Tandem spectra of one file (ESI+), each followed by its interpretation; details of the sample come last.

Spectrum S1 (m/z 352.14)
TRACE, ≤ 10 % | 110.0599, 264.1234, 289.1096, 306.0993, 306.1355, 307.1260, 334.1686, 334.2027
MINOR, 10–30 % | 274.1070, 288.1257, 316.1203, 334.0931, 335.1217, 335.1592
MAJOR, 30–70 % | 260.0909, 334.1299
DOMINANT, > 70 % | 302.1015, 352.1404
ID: By mass alone: 110.0599 C6H8NO+. No confident formula. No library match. Elutes at 3.1 min.

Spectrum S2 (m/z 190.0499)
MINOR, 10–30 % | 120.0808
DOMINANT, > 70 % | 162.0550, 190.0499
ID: No confident formula. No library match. Elutes at 3.0 min.

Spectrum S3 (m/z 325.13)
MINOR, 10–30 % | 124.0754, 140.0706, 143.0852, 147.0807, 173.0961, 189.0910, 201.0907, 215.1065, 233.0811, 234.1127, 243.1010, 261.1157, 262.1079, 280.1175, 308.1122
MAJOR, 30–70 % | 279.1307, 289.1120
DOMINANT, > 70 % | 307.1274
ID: By mass alone: 143.0852 C11H11+, 140.0706 C7H10NO2+, 124.0754 C7H10NO+. No confident formula. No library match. Elutes at 3.4 min.

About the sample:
Source given for the study: environmental samples
Acquired on: Q Exactive
Preparation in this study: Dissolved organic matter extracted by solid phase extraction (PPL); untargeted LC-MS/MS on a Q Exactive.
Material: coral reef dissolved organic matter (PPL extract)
Setting: coral reef incubation experiment
Extract: solid phase extraction PPL
Data set: Coral reef DOM - REACTOME Hawaii 2017
